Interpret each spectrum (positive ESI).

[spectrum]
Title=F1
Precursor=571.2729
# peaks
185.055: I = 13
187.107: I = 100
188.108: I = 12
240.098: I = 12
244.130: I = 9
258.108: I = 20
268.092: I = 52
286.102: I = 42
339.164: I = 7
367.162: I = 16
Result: Ion C24H39N6O10+, likely [M+H]+ of C24H38N6O10; structure open. (p = 0.80). Elutes at 2.0 min.
Annotated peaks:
286.102 C11H16N3O6+
268.092 C11H14N3O5+
258.108 C10H16N3O5+
240.098 C10H14N3O4+
187.107 C8H15N2O3+

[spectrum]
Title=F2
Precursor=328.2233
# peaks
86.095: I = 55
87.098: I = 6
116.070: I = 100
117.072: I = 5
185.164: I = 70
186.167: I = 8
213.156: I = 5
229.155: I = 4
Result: [M+H]+ of C16H29N3O4; a weak lead is Leu-Val-Pro, CC(C)CC(N)C(=O)NC(C(=O)N1CCCC1C(=O)O)C(C)C or something close to it. Class: Carboxylic acids and derivatives. (p = 0.52). Elutes at 2.0 min.
Possible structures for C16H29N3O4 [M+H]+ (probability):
Ile-Val-Pro, CCC(C)C(N)C(=O)NC(C(=O)N1CCCC1C(=O)O)C(C)C: 0.10
Val-Ile-Pro, CCC(C)C(NC(=O)C(N)C(C)C)C(=O)N1CCCC1C(=O)O: 0.08
Leu-Val-Pro, CC(C)CC(N)C(=O)NC(C(=O)N1CCCC1C(=O)O)C(C)C: 0.06
Val-Leu-Pro, CC(C)CC(NC(=O)C(N)C(C)C)C(=O)N1CCCC1C(=O)O: 0.04
not listed: 0.72
Annotated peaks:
229.155 C11H21N2O3+
185.164 C10H21N2O+
116.070 C5H10NO2+
86.095 C5H12N+

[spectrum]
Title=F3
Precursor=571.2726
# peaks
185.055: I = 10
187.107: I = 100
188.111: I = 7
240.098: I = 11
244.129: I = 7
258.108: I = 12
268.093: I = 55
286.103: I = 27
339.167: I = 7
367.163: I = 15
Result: Ion C24H39N6O10+, likely [M+H]+ of C24H38N6O10; structure open. (p = 0.82). Elutes at 2.1 min.
Annotated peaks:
367.163 C21H23N2O4+
339.167 C15H23N4O5+
286.103 C11H16N3O6+
258.108 C10H16N3O5+
244.129 C10H18N3O4+
187.107 C8H15N2O3+

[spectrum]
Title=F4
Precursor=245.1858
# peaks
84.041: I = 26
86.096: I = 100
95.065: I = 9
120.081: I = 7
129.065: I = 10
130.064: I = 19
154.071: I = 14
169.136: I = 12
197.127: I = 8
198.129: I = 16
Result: Ion C12H25N2O3+, likely [M+H]+ of C12H24N2O3; structure open. Class: Carboxylic acids and derivatives. (p = 0.87). Elutes at 2.1 min.
Possible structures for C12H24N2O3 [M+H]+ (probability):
Leucylleucine, CC(C)CC(N)C(=O)NC(CC(C)C)C(=O)O: 0.13
H-Leu-Ile-OH, CCC(C)C(NC(=O)C(N)CC(C)C)C(=O)O: 0.04
not listed: 0.83
Annotated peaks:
197.127 C10H17N2O2+
130.064 C9H8N+
129.065 C5H9N2O2+
120.081 C8H10N+
86.096 C5H12N+

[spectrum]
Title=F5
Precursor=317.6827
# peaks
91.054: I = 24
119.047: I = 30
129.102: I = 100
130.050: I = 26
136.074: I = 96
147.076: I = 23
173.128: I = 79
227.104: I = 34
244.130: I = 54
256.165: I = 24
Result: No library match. No confident formula. Small ions: 91.054 C7H7+. Often a marker: 91.054 (benzyl or tropylium); isomers are possible. Elutes at 2.2 min.

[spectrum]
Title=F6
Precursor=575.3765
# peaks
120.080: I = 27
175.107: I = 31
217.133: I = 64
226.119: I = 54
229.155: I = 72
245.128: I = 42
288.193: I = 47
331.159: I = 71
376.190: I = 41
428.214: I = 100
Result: Tentative composition C26H51N6O8+. (p = 0.82). Elutes at 2.2 min.
Annotated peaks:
331.159 C13H23N4O6+
288.193 C18H26NO2+
245.128 C14H17N2O2+
229.155 C11H21N2O3+
217.133 C13H17N2O+
175.107 C7H15N2O3+
120.080 C8H10N+

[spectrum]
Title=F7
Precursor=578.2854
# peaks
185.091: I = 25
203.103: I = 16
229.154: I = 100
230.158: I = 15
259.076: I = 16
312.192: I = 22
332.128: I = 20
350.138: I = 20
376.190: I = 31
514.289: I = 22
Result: Ion C24H44N5O9S+, likely [M+H]+ of C24H43N5O9S; structure open. (p = 0.87). Elutes at 2.3 min.
Annotated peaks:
350.138 C13H24N3O6S+
332.128 C13H22N3O5S+
229.154 C11H21N2O3+
203.103 C8H15N2O4+
185.091 C8H13N2O3+

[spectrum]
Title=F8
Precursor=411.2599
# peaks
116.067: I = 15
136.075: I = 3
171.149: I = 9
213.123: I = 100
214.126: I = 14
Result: Likely CC(C)C(N)C(=O)NC(C(=O)N1CCCC1C(=O)N1CCCC1C(=O)O)C(C)C or a close isomer (C20H34N4O5, [M+H]+). Class: Polypeptides. (p = 0.78). Elutes at 2.3 min.
Possible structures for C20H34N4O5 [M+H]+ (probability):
CC(C)C(N)C(=O)NC(C(=O)N1CCCC1C(=O)N1CCCC1C(=O)O)C(C)C: 0.78
not listed: 0.22
Annotated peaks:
213.123 C10H17N2O3+
171.149 C9H19N2O+

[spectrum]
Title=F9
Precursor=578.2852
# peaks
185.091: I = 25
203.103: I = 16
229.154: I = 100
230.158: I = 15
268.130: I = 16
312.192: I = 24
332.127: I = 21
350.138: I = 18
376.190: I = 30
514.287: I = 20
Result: Ion C24H44N5O9S+, likely [M+H]+ of C24H43N5O9S; structure open. (p = 0.87). Elutes at 2.3 min.
Annotated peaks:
350.138 C13H24N3O6S+
332.127 C13H22N3O5S+
229.154 C11H21N2O3+
203.103 C8H15N2O4+
185.091 C8H13N2O3+

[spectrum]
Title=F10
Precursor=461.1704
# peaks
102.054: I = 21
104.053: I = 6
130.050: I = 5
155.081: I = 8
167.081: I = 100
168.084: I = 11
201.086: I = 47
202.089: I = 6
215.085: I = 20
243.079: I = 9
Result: Tentative composition C18H29N4O8S+. (p = 0.85). Elutes at 2.3 min.
Annotated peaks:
201.086 C8H13N2O4+
167.081 C8H11N2O2+
155.081 C7H11N2O2+
130.050 C5H8NO3+
104.053 C4H10NS+
102.054 C4H8NO2+

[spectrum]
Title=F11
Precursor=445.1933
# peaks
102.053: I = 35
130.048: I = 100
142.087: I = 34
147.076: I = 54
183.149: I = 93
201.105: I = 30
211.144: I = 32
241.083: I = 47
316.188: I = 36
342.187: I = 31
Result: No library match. No confident formula. Small ions: 142.087 C7H12NO2+, 102.053 C4H8NO2+. Elutes at 2.3 min.

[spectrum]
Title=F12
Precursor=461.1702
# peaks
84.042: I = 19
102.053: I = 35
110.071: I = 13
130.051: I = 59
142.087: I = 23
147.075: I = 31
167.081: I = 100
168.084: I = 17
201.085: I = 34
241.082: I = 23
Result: Ion C18H29N4O8S+, likely [M+H]+ of C18H28N4O8S; structure open. A better scan would help confirm this. (p = 0.81). Elutes at 2.4 min.
Possible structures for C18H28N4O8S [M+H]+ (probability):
CSCCC(NC(=O)C1CCC(=O)N1)C(=O)NC(CCC(=O)O)C(=O)NC(C)C(=O)O (in silico): 0.11
not listed: 0.89
Annotated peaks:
241.082 C10H13N2O5+
201.085 C8H13N2O4+
167.081 C8H11N2O2+
147.075 C5H11N2O3+
110.071 C5H8N3+

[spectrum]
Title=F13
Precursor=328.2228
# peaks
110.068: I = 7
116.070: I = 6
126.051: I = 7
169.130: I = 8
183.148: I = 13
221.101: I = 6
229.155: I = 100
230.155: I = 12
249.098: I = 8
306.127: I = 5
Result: Ion C16H30N3O4+, likely [M+H]+ of C16H29N3O4; structure open. A better scan would help confirm this. (p = 0.77). Elutes at 2.7 min.
Possible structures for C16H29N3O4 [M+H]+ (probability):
CCC(C)C(NC(=O)C1CCCN1C(=O)C(N)C(C)C)C(=O)O: 0.24
Diprotin B, CC(C)CC(NC(=O)C1CCCN1C(=O)C(N)C(C)C)C(=O)O: 0.21
not listed: 0.55
Annotated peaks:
229.155 C11H21N2O3+
183.148 C10H19N2O+
116.070 C5H10NO2+

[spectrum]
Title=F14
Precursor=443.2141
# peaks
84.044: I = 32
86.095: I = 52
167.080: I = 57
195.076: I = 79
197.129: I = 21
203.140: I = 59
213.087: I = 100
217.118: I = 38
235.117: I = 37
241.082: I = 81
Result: Tentative composition C19H31N4O8+. (p = 0.80). Elutes at 2.7 min.
Annotated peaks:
241.082 C10H13N2O5+
217.118 C9H17N2O4+
213.087 C9H13N2O4+
203.140 C9H19N2O3+
197.129 C10H17N2O2+
195.076 C9H11N2O3+
167.080 C8H11N2O2+
86.095 C5H12N+
84.044 C4H6NO+

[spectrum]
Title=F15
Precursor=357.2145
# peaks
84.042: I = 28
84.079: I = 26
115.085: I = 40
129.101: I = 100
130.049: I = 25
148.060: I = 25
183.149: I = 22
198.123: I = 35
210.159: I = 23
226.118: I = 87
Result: Ion C16H29N4O5+, likely [M+H]+ of C16H28N4O5; structure open. (p = 0.90). Elutes at 2.8 min.
Possible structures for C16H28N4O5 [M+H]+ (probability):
Pro-Gln-Ile, CCC(C)C(NC(=O)C(CCC(N)=O)NC(=O)C1CCCN1)C(=O)O: 0.16
not listed: 0.84
Annotated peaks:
226.118 C10H16N3O3+
210.159 C11H20N3O+
198.123 C9H16N3O2+
183.149 C10H19N2O+
148.060 C5H10NO4+
130.049 C5H8NO3+
129.101 C6H13N2O+
115.085 C5H11N2O+

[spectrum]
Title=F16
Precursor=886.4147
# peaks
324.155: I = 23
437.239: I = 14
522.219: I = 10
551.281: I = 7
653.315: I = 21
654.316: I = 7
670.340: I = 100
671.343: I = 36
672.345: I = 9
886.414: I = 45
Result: Ion C37H60N9O16+, likely [M+H]+ of C37H59N9O16; structure open. (p = 0.80). Elutes at 3.0 min.

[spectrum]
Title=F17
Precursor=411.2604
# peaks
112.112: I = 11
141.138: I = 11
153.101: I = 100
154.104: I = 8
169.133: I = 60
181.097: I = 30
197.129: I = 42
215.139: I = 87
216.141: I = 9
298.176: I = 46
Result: Ion C20H35N4O5+, likely [M+H]+ of C20H34N4O5; structure open. (p = 0.87). Elutes at 3.1 min.
Annotated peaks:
298.176 C14H24N3O4+
215.139 C10H19N2O3+
197.129 C10H17N2O2+
181.097 C9H13N2O2+
169.133 C9H17N2O+
153.101 C8H13N2O+
141.138 C8H17N2+
112.112 C7H14N+

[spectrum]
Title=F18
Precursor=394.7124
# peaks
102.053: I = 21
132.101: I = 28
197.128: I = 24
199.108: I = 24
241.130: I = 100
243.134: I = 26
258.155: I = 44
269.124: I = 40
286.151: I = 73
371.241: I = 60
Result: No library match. No confident formula. Small ions: 102.053 C4H8NO2+. Elutes at 3.2 min.

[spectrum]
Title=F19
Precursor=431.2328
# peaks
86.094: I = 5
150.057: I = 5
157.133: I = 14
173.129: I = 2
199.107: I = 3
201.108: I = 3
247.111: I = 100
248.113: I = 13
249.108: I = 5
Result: [M+H]+ of C19H34N4O5S; a weak lead is CCC(C)C(NC(=O)C(C)N)C(=O)N1CCCC1C(=O)NC(CCSC)C(=O)O or something close to it. Class: Polypeptides. (p = 0.51). Elutes at 3.3 min.
Possible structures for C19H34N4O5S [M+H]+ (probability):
CCC(C)C(NC(=O)C(C)N)C(=O)N1CCCC1C(=O)NC(CCSC)C(=O)O: 0.35
CSCCC(NC(=O)C1CCCN1C(=O)C(CC(C)C)NC(=O)C(C)N)C(=O)O: 0.18
not listed: 0.47
Annotated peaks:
247.111 C10H19N2O3S+
157.133 C8H17N2O+
150.057 C5H12NO2S+

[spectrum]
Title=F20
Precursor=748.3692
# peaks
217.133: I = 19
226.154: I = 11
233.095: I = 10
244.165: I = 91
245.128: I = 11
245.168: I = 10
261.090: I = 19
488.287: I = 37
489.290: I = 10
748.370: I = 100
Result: Likely CSCCC(NC(=O)C(N)CCC(=O)O)C(=O)N1CCCC1C(=O)NC(Cc1ccccc1)C(=O)N1CCCC1C(=O)NC(CCCCN)C(=O)O or a close isomer (C35H53N7O9S, [M+H]+). Class: Polypeptides. (p = 0.76). Elutes at 3.3 min.
Possible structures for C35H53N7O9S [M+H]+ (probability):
CSCCC(NC(=O)C(N)CCC(=O)O)C(=O)N1CCCC1C(=O)NC(Cc1ccccc1)C(=O)N1CCCC1C(=O)NC(CCCCN)C(=O)O: 0.76
not listed: 0.24
Annotated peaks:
748.370 C35H54N7O9S+ precursor
245.128 C14H17N2O2+
244.165 C11H22N3O3+
226.154 C11H20N3O2+
217.133 C13H17N2O+

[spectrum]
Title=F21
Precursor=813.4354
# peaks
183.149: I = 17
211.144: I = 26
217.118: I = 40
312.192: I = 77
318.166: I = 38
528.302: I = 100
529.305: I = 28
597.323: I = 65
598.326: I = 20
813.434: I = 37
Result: Ion C36H61N8O13+, likely [M+H]+ of C36H60N8O13; structure open. (p = 0.81). Elutes at 3.4 min.
Annotated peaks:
813.434 C36H61N8O13+ precursor
211.144 C11H19N2O2+
183.149 C10H19N2O+

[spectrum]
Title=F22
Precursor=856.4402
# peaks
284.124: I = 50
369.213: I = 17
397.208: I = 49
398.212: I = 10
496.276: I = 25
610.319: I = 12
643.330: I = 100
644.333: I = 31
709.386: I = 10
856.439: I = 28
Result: Ion C37H62N9O14+, likely [M+H]+ of C37H61N9O14; structure open. Class: Carboxylic acids and derivatives. (p = 0.85). Elutes at 3.5 min.
Possible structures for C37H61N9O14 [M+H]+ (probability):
CCC(C)C(NC(=O)C(CCC(=O)O)NC(=O)CNC(=O)C1CCCN1C(=O)C(NC(=O)C(N)CC(N)=O)C(C)C)C(=O)NC(C(=O)NC(CCC(=O)O)C(=O)O)C(C)C (in silico): 0.07
CC(C)CC(NC(=O)C(CCC(=O)O)NC(=O)CNC(=O)C1CCCN1C(=O)C(NC(=O)C(N)CC(N)=O)C(C)C)C(=O)NC(C(=O)NC(CCC(=O)O)C(=O)O)C(C)C (in silico): 0.04
not listed: 0.89

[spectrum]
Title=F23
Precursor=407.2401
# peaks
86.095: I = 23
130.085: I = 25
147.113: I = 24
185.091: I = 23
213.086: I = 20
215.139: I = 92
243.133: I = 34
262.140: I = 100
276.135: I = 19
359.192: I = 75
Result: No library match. No confident formula. Small ions: 86.095 C5H12N+. Often a marker: 86.095 (leucine or isoleucine immonium); isomers are possible. Elutes at 3.5 min.

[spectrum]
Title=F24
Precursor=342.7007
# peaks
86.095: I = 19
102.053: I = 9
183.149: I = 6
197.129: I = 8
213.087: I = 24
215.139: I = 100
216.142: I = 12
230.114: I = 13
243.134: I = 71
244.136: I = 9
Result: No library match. No confident formula. Small ions: 102.053 C4H8NO2+, 86.095 C5H12N+. Often a marker: 86.095 (leucine or isoleucine immonium); isomers are possible. Elutes at 3.7 min.

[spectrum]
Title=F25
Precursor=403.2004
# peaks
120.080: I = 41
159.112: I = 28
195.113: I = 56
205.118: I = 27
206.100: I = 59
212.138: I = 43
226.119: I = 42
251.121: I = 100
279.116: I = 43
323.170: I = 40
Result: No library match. No confident formula. Elutes at 3.7 min.

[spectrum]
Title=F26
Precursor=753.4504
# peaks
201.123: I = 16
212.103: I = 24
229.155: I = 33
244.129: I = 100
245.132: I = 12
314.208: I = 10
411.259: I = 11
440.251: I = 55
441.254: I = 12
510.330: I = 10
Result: Ion C35H61N8O10+, likely [M+H]+ of C35H60N8O10; structure open. (p = 0.81). Elutes at 3.8 min.
Annotated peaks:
229.155 C11H21N2O3+
201.123 C9H17N2O3+

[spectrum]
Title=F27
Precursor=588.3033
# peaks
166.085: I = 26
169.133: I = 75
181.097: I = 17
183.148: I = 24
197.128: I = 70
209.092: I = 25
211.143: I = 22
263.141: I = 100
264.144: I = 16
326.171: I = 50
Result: Likely CC(C)C(NC(=O)C1CCCN1)C(=O)NC(CCC(=O)O)C(=O)N1CCCC1C(=O)NC(Cc1ccccc1)C(=O)O or a close isomer (C29H41N5O8, [M+H]+). Class: Polypeptides. (p = 0.78). Elutes at 3.8 min.
Possible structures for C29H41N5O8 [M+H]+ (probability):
CC(C)C(NC(=O)C1CCCN1)C(=O)NC(CCC(=O)O)C(=O)N1CCCC1C(=O)NC(Cc1ccccc1)C(=O)O: 0.78
not listed: 0.22
Annotated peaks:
326.171 C15H24N3O5+
263.141 C19H19O+
211.143 C11H19N2O2+
209.092 C10H13N2O3+
197.128 C10H17N2O2+
183.148 C10H19N2O+
181.097 C9H13N2O2+
169.133 C9H17N2O+
166.085 C9H12NO2+

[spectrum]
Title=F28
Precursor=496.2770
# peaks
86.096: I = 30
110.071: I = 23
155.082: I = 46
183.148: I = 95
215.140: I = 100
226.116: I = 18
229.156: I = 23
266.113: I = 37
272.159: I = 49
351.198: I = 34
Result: Ion C23H38N5O7+, likely [M+H]+ of C23H37N5O7; structure open. Class: Polypeptides. A better scan would help confirm this. (p = 0.92). Elutes at 3.8 min.
Possible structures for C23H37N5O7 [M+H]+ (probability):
CCC(C)C(NC(=O)C1CCCN1C(=O)CNC(=O)C1CCC(=O)N1)C(=O)NC(C(=O)O)C(C)C (in silico): 0.13
CC(C)CC(NC(=O)C1CCCN1C(=O)CNC(=O)C1CCC(=O)N1)C(=O)NC(C(=O)O)C(C)C (in silico): 0.03
not listed: 0.84
Annotated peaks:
272.159 C12H22N3O4+
266.113 C12H16N3O4+
226.116 C10H16N3O3+
183.148 C10H19N2O+
155.082 C7H11N2O2+
110.071 C5H8N3+
86.096 C5H12N+

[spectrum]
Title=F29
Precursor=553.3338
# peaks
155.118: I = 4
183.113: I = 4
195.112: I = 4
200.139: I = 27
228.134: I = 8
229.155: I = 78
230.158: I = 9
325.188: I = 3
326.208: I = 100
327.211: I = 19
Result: [M+H]+ of C26H44N6O7; a weak lead is CCC(C)C(NC(=O)C(N)CC(N)=O)C(=O)N1CCCC1C(=O)N1CCCC1C(=O)NC(CC(C)C)C(=O)O or something close to it. Class: Polypeptides. (p = 0.52). Elutes at 3.8 min.
Possible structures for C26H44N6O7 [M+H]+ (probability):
CCC(C)C(NC(=O)C(N)CC(N)=O)C(=O)N1CCCC1C(=O)N1CCCC1C(=O)NC(CC(C)C)C(=O)O: 0.30
CCC(C)C(NC(=O)C1CCCN1C(=O)C1CCCN1C(=O)C(NC(=O)C(N)CC(N)=O)C(C)CC)C(=O)O (in silico): 0.10
not listed: 0.60
Annotated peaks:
229.155 C11H21N2O3+
200.139 C9H18N3O2+
183.113 C9H15N2O2+

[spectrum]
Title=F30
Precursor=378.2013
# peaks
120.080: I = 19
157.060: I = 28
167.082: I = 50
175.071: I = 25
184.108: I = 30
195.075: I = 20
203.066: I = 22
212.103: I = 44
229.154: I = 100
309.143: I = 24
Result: Reads as magnesium adduct ion (MgC18H30N2O5+). (p = 0.60). Elutes at 3.8 min.

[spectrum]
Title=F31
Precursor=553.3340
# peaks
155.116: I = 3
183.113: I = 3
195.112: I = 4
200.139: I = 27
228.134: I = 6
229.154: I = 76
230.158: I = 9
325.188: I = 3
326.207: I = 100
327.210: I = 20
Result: [M+H]+ of C26H44N6O7; a weak lead is CCC(C)C(NC(=O)C(N)CC(N)=O)C(=O)N1CCCC1C(=O)N1CCCC1C(=O)NC(CC(C)C)C(=O)O or something close to it. Class: Polypeptides. (p = 0.52). Elutes at 3.8 min.
Possible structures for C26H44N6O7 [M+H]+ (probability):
CCC(C)C(NC(=O)C(N)CC(N)=O)C(=O)N1CCCC1C(=O)N1CCCC1C(=O)NC(CC(C)C)C(=O)O: 0.30
CCC(C)C(NC(=O)C1CCCN1C(=O)C1CCCN1C(=O)C(NC(=O)C(N)CC(N)=O)C(C)CC)C(=O)O (in silico): 0.10
not listed: 0.60
Annotated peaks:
229.154 C11H21N2O3+
228.134 C10H18N3O3+
200.139 C9H18N3O2+
195.112 C10H15N2O2+

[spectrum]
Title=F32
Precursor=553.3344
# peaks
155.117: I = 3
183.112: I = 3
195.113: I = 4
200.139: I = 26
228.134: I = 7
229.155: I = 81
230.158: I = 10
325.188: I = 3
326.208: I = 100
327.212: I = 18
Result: [M+H]+ of C26H44N6O7; a weak lead is CCC(C)C(NC(=O)C(N)CC(N)=O)C(=O)N1CCCC1C(=O)N1CCCC1C(=O)NC(CC(C)C)C(=O)O or something close to it. Class: Polypeptides. (p = 0.52). Elutes at 3.8 min.
Possible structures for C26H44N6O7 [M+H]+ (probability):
CCC(C)C(NC(=O)C(N)CC(N)=O)C(=O)N1CCCC1C(=O)N1CCCC1C(=O)NC(CC(C)C)C(=O)O: 0.30
CCC(C)C(NC(=O)C1CCCN1C(=O)C1CCCN1C(=O)C(NC(=O)C(N)CC(N)=O)C(C)CC)C(=O)O (in silico): 0.10
not listed: 0.60
Annotated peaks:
229.155 C11H21N2O3+
228.134 C10H18N3O3+
200.139 C9H18N3O2+
195.113 C10H15N2O2+

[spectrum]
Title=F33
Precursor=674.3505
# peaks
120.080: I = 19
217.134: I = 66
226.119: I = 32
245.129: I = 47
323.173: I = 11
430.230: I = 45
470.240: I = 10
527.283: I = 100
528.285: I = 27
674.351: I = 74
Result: Likely CC(C)C(NC(=O)C(CO)NC(=O)C(CCC(N)=O)NC(=O)C1CCCN1C(=O)C1CCCN1C(=O)C(N)Cc1ccccc1)C(=O)O or a close isomer (C32H47N7O9, [M+H]+). Class: Polypeptides. (p = 0.74). Elutes at 3.9 min.
Possible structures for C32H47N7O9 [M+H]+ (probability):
CC(C)C(NC(=O)C(CO)NC(=O)C(CCC(N)=O)NC(=O)C1CCCN1C(=O)C1CCCN1C(=O)C(N)Cc1ccccc1)C(=O)O: 0.74
not listed: 0.26
Annotated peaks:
674.351 C32H48N7O9+ precursor
323.173 C20H23N2O2+
245.129 C14H17N2O2+
217.134 C13H17N2O+
120.080 C8H10N+

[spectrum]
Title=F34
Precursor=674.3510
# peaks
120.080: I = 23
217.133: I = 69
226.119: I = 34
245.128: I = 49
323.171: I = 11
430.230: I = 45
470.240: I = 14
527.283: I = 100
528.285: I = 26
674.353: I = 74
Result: Likely CC(C)C(NC(=O)C(CO)NC(=O)C(CCC(N)=O)NC(=O)C1CCCN1C(=O)C1CCCN1C(=O)C(N)Cc1ccccc1)C(=O)O or a close isomer (C32H47N7O9, [M+H]+). Class: Polypeptides. (p = 0.74). Elutes at 3.9 min.
Possible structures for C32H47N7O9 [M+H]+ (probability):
CC(C)C(NC(=O)C(CO)NC(=O)C(CCC(N)=O)NC(=O)C1CCCN1C(=O)C1CCCN1C(=O)C(N)Cc1ccccc1)C(=O)O: 0.74
not listed: 0.26
Annotated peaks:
674.353 C32H48N7O9+ precursor
245.128 C14H17N2O2+
217.133 C13H17N2O+
120.080 C8H10N+

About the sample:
Sample origin: Staphylococcus aureus
Mass spectrometer: impact
Sample: strain: D712; method: positive polarity, MS2; medium: CA-MHB; time: 0.75 h
Dataset: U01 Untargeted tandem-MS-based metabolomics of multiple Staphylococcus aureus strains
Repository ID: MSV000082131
